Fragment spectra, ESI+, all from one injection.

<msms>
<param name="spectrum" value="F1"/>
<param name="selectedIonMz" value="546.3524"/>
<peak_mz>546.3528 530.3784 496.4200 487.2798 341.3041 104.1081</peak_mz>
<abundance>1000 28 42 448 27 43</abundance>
<label>"C26H54NNaO7P+ (precursor)" "" "" "C23H45NaO7P+ loss of C3H9N" "C21H41O3+" "C5H14NO+"</label>
</msms>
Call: A weak lead: LPC 18:0, C26H54NO7P, [M+Na]+. Confidence 0.68. It comes off at 2.5 min.

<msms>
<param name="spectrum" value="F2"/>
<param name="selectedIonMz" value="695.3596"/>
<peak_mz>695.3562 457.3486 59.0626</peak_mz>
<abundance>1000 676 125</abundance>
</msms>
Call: Tentative composition C35H57N2O8P2+. This ion alone may not settle the call. Confidence 0.75. It comes off at 2.5 min.

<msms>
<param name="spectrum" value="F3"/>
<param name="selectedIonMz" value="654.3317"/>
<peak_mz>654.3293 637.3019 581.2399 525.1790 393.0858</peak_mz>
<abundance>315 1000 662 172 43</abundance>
<label>"C33H54NO8P2+ (precursor)" "C33H51O8P2+ loss of NH3" "C29H43O8P2+ loss of C4H11N" "C25H35O8P2+" "C15H23O8P2+"</label>
</msms>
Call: [M+NH4]+ of C33H50O8P2; best candidate, uncertain: CC(C)(C)c1ccc(OP2(=O)OCC3(CO2)COP(=O)(Oc2ccc(C(C)(C)C)cc2C(C)(C)C)OC3)c(C(C)(C)C)c1. Confidence 0.63. It comes off at 2.6 min.
Ranked candidates for C33H50O8P2 [M+NH4]+: CC(C)(C)c1ccc(OP2(=O)OCC3(CO2)COP(=O)(Oc2ccc(C(C)(C)C)cc2C(C)(C)C)OC3)c(C(C)(C)C)c1, p=63%; something else, p=37%

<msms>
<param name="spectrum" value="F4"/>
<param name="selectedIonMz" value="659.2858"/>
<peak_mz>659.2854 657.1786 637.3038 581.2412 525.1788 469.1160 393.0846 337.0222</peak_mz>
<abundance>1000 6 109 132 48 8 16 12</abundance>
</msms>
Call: Tentative composition C33H50NaO8P2+. Confidence 0.66. It comes off at 2.6 min.
Ranked candidates for C33H50O8P2 [M+Na]+: CC(C)(C)c1ccc(OP2(=O)OCC3(CO2)COP(=O)(Oc2ccc(C(C)(C)C)cc2C(C)(C)C)OC3)c(C(C)(C)C)c1, p=48%; something else, p=52%

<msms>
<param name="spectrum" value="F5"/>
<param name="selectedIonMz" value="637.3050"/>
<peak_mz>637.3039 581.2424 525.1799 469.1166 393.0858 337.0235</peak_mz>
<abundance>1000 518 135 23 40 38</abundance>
<label>"C33H51O8P2+ (precursor)" "C29H43O8P2+ loss of C4H8" "C25H35O8P2+" "C21H27O8P2+" "C15H23O8P2+" ""</label>
</msms>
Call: Tentative composition C33H51O8P2+. This ion alone may not settle the call. Confidence 0.76. It comes off at 2.6 min.

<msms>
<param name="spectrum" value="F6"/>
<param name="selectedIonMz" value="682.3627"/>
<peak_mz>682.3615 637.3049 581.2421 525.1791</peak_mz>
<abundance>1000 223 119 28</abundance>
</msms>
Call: Precursor loses C2H7N to 637.3049. Tentative formulas, best first: C31H56NO15+, score 0.35. It comes off at 2.6 min.

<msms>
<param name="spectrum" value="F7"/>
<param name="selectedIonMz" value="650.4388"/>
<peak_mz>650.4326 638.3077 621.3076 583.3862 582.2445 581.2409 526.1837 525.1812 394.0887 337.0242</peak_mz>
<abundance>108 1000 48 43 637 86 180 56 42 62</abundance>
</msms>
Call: Tentative composition C33H65NO9P+. Some main peaks are unassigned, so the spectrum may be mixed. It comes off at 2.7 min.

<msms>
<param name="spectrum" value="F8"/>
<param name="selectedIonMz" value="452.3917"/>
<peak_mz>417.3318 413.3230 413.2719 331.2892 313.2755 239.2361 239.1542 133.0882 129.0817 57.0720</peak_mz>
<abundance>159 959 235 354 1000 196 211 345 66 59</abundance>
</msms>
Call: Tentative composition C24H54NO6+. A better scan would help confirm this. Some main peaks are unassigned, so the spectrum may be mixed. It comes off at 2.8 min.

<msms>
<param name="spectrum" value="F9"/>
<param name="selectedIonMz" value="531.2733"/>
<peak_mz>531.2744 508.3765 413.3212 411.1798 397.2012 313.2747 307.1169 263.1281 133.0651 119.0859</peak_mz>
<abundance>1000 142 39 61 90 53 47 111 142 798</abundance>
<label>"C33H39O6+ (precursor)" "" "" "C24H27O6+" "C24H29O5+" "" "C16H19O6+" "C15H19O4+" "C9H9O+" "C9H11+"</label>
</msms>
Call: Tentative composition C33H39O6+. This ion alone may not settle the call. Confidence 0.54. It comes off at 2.8 min.

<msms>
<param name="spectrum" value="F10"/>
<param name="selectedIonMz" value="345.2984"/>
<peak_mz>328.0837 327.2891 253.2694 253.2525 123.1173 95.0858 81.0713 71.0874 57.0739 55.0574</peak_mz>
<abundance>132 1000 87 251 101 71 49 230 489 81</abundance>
<label>"" "C20H39O3+ loss of H2O" "" "C17H33O+ loss of C3H8O3" "C9H15+" "C7H11+" "" "" "" ""</label>
</msms>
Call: Ion C20H41O4+, likely [M+H]+ of C20H40O4; structure open. Class: Glycerolipids. A better scan would help confirm this. Confidence 0.90. It comes off at 3.3 min.

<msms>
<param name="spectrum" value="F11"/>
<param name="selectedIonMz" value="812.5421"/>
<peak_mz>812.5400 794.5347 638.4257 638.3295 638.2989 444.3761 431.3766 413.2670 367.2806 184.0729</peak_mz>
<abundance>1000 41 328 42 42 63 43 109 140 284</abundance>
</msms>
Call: Tentative composition C44H79NO10P+. It comes off at 3.3 min.

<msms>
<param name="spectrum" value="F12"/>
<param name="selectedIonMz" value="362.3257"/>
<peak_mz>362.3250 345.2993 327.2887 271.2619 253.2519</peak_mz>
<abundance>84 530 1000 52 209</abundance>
<label>"C20H44NO4+ (precursor)" "C20H41O4+ loss of NH3" "C20H39O3+ loss of H2O + NH3" "C17H35O2+ loss of C3H9NO2" "C17H33O+"</label>
</msms>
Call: Likely the lipid MG 17:0 (C20H40O4, [M+NH4]+). Confidence 0.83. It comes off at 3.4 min.

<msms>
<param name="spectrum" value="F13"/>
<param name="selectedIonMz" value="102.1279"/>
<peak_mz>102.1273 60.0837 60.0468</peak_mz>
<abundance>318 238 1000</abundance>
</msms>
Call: Tentative composition C6H16N+. Some main peaks are unassigned, so the spectrum may be mixed. It comes off at 3.5 min.

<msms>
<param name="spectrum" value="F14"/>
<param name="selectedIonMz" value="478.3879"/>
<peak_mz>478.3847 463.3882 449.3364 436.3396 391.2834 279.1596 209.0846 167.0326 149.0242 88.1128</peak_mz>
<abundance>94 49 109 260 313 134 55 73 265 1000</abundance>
<label>"C29H52NO4+ (precursor)" "" "" "C26H46NO4+ loss of C3H6" "C24H39O4+ loss of C5H13N" "C16H23O4+" "" "C8H7O4+" "C8H5O3+" "C5H14N+"</label>
</msms>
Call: Tentative composition C29H52NO4+. Confidence 0.83. It comes off at 3.5 min.

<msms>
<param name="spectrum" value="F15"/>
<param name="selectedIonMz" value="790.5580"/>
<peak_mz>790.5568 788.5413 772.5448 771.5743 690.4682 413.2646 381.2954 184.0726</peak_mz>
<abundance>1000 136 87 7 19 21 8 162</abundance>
<label>"C42H81NO10P+ (precursor)" "" "C42H79NO9P+ loss of H2O" "" "C36H69NO9P+" "C19H42O7P+" "" "C5H15NO4P+"</label>
</msms>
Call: Tentative composition C42H81NO10P+. Class: Glycerophospholipids. Confidence 0.90. It comes off at 3.7 min.

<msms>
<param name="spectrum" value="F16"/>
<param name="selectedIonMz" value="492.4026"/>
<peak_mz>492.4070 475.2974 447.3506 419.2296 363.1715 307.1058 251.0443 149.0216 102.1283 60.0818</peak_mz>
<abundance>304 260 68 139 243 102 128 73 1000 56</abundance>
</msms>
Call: Small ions: 102.1283 C6H16N+, 60.0818 C3H10N+. It comes off at 3.9 min.

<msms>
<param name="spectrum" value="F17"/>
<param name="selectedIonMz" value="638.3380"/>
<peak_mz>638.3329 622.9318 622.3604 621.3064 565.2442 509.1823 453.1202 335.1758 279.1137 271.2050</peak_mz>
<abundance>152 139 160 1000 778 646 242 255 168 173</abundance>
<label>"C33H54NO7P2+ (precursor)" "" "" "C33H51O7P2+ loss of NH3" "C29H43O7P2+ loss of C4H11N" "C25H35O7P2+" "C21H27O7P2+" "" "" "C19H27O+"</label>
</msms>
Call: Tentative composition C33H54NO7P2+. Confidence 0.59. It comes off at 4.8 min.
Ranked candidates for C33H50O7P2 [M+NH4]+: CC(C)(C)c1ccc(OP2OCC3(CO2)COP(=O)(Oc2ccc(C(C)(C)C)cc2C(C)(C)C)OC3)c(C(C)(C)C)c1, p=39%; something else, p=61%

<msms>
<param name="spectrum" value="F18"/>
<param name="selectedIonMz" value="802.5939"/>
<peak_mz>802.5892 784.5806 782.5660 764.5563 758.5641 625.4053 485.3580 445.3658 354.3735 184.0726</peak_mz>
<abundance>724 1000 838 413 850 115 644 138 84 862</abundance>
<label>"C44H85NO9P+ (precursor)" "C44H83NO8P+ loss of H2O" "" "" "C42H81NO8P+ loss of C2H4O" "" "C24H54O7P+" "C29H49O3+" "C23H48NO+" "C5H15NO4P+"</label>
</msms>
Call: A weak lead: PC 36:2;O, C44H84NO9P, [M+H]+. Confidence 0.55. It comes off at 5.1 min.

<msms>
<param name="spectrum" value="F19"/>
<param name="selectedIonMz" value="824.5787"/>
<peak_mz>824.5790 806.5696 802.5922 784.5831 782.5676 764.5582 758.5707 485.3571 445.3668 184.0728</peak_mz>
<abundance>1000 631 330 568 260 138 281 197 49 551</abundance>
<label>"C46H83NO9P+ (precursor)" "C46H81NO8P+ loss of H2O" "" "" "C44H81NO8P+ loss of C2H2O" "C44H79NO7P+ loss of C2H4O2" "C42H81NO8P+ loss of C4H2O" "" "C29H49O3+" "C5H15NO4P+"</label>
</msms>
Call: Likely the lipid PC 38:5;O (C46H82NO9P, [M+H]+). A better scan would help confirm this. Confidence 0.73. It comes off at 5.1 min.

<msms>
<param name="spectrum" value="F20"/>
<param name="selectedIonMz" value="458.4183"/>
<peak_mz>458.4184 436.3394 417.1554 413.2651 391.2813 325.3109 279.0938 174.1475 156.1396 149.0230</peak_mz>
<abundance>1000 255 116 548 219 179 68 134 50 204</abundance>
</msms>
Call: Composition C27H56NO4+; not identified further. A better scan would help confirm this. It comes off at 5.2 min.

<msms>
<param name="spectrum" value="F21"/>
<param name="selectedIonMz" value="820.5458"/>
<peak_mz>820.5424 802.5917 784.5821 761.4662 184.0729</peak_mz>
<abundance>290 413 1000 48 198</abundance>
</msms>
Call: Tentative composition C44H80NNaO9P+. A better scan would help confirm this. Some main peaks are unassigned, so the spectrum may be mixed. It comes off at 5.3 min.

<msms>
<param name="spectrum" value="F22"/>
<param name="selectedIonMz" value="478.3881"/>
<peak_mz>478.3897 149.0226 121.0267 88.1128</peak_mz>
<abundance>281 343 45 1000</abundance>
<label>"C29H52NO4+ (precursor)" "C8H5O3+" "" "C5H14N+"</label>
</msms>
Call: Tentative composition C29H52NO4+. Confidence 0.81. It comes off at 5.3 min.

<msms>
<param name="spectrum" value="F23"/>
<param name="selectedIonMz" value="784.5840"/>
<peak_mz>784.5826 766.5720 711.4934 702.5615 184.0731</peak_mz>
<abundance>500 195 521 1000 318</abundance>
<label>"C44H83NO8P+ (precursor)" "C44H81NO7P+ loss of H2O" "C40H72O8P+ loss of C4H11N" "" "C5H15NO4P+"</label>
</msms>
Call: Ion C44H83NO8P+, likely [M+H]+ of C44H82NO8P; structure open. Class: Glycerophospholipids. Confidence 0.80. It comes off at 5.4 min.

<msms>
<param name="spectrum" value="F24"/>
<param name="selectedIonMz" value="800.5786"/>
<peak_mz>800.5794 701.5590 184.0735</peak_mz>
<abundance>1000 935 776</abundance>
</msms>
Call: Tentative composition C44H83NO9P+. It comes off at 5.5 min.

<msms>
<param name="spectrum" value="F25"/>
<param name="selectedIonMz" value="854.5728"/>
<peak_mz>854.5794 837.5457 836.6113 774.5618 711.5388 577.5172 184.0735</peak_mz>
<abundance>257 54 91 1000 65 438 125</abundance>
<label>"C43H85NO13P+ (precursor)" "C43H82O13P+ loss of NH3" "" "C42H81NO9P+ loss of CH4O4" "C41H75O9+" "C37H69O4+" "C5H15NO4P+"</label>
</msms>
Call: Tentative composition C43H85NO13P+. Confidence 0.72. It comes off at 5.7 min.

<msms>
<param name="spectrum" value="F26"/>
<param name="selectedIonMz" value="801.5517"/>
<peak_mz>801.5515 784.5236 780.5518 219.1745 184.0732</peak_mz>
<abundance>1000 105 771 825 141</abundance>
<label>"C48H73N4O6+ (precursor)" "C48H70N3O6+ loss of NH3" "" "C15H23O+ from *Cc1cc(C(C)(C)C)c(O)c(C(C)(C)C)c1" ""</label>
</msms>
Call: Likely Irganox 3114, CC(C)(C)c1cc(Cn2c(=O)n(Cc3cc(C(C)(C)C)c(O)c(C(C)(C)C)c3)c(=O)n(Cc3cc(C(C)(C)C)c(O)c(C(C)(C)C)c3)c2=O)cc(C(C)(C)C)c1O (C48H69N3O6, [M+NH4]+). Class: Benzene and substituted derivatives. A better scan would help confirm this. Confidence 0.76. It comes off at 5.9 min.
Ranked candidates for C48H69N3O6 [M+NH4]+: Irganox 3114, CC(C)(C)c1cc(Cn2c(=O)n(Cc3cc(C(C)(C)C)c(O)c(C(C)(C)C)c3)c(=O)n(Cc3cc(C(C)(C)C)c(O)c(C(C)(C)C)c3)c2=O)cc(C(C)(C)C)c1O, p=76%; something else, p=24%

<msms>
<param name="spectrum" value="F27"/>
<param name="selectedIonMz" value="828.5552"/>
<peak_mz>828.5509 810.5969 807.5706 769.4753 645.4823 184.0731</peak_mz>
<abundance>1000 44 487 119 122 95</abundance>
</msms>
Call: Tentative composition C46H80NNaO8P+. It comes off at 6.1 min.

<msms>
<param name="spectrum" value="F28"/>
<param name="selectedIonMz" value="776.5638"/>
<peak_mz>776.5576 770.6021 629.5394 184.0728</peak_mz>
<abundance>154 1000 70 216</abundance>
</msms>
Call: Tentative composition C45H79NO7P+. A better scan would help confirm this. Some main peaks are unassigned, so the spectrum may be mixed. It comes off at 7.0 min.

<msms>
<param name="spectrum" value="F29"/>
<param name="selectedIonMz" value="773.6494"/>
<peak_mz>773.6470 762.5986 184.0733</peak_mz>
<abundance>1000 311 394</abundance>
<label>"C44H90N2O6P+ (precursor)" "" "C5H15NO4P+"</label>
</msms>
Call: Likely the lipid SM 39:1;O2 (C44H89N2O6P, [M+H]+). Confidence 0.72. It comes off at 7.7 min.

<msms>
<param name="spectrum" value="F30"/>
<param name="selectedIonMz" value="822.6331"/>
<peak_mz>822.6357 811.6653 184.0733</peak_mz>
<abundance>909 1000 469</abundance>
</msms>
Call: Composition C48H89NO7P+; not identified further. It comes off at 7.7 min.

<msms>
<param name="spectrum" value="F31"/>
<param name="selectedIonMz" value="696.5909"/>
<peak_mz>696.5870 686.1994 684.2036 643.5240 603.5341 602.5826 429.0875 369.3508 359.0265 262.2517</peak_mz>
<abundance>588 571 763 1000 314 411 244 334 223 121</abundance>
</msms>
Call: Composition C45H78NO4+; not identified further. A better scan would help confirm this. Some main peaks are unassigned, so the spectrum may be mixed. It comes off at 8.2 min.

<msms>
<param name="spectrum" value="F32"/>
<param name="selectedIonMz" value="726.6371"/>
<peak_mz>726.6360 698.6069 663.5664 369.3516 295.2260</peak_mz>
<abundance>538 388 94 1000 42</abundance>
<label>"C47H84NO4+ (precursor)" "C45H80NO4+ loss of C2H4" "C45H75O3+ loss of C2H9NO" "C27H45+" "C18H31O3+"</label>
</msms>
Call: Tentative composition C47H84NO4+. Confidence 0.61. It comes off at 8.5 min.

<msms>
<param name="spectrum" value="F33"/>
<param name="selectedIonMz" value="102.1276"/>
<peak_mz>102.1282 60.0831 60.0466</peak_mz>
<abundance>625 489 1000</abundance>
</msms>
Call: Tentative composition C6H16N+. Some main peaks are unassigned, so the spectrum may be mixed. It comes off at 8.5 min.

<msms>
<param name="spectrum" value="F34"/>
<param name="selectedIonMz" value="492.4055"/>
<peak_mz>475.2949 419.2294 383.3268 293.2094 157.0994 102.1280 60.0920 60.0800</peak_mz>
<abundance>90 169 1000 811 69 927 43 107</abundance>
<label>"" "" "" "C18H29O3+" "" "" "" ""</label>
</msms>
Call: Composition C30H54NO4+; not identified further. Confidence 0.96. It comes off at 8.8 min.

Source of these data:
Run type: pooled QC
Dataset: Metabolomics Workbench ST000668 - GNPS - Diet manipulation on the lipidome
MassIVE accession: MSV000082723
